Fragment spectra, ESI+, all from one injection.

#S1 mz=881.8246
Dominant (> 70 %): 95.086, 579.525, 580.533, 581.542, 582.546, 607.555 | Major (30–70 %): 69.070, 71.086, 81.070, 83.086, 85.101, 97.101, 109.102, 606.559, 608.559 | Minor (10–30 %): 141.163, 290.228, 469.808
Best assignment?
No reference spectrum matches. No formula scored well. Small ions: 141.163 C10H21+, 109.102 C8H13+, 97.101 C7H13+, 95.086 C7H11+, 85.101 C6H13+, 83.086 C6H11+, 81.070 C6H9+, 71.086 C5H11+, 69.070 C5H9+. Retention time: 21.5 min. Collision energy 27.5.

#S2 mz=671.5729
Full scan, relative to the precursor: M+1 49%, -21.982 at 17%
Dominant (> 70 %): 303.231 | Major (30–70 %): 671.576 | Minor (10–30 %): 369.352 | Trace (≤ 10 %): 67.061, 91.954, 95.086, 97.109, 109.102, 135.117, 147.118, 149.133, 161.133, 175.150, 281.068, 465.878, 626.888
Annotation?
Tentatively the lipid CE 18:2 (C45H76O2, [M+Na]+). Estimated probability 0.57. Retention time: 21.5 min. Collision energy 27.5.
Fragment ions: 671.576 C45H76NaO2+ (precursor); 161.133 C12H17+; 147.118 C11H15+; 135.117 C10H15+; 95.086 C7H11+

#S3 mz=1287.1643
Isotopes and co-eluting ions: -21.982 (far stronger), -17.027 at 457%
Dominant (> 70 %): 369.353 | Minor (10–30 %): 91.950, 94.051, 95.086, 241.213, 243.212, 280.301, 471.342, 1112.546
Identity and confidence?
Probably CE 17:2, C44H74O2, as [2M+NH4]+. Another ion of the same compound would help confirm this. Estimated probability 0.73. Retention time: 21.5 min. Collision energy 27.5.
Fragment ions: 369.353 C27H45+; 280.301 C19H38N+; 243.212 C18H27+; 95.086 C7H11+; 94.051 C2H8NO3+

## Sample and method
Organism or sample type: Mus musculus
Mass spectrometer: Thermo Q Exactive Orbitrap
Sample metadata: material: blood plasma; medium: linoleic acid-enriched diet; treatment: dimethyl fumarate; sample source: Plasma; diet: LA
Title: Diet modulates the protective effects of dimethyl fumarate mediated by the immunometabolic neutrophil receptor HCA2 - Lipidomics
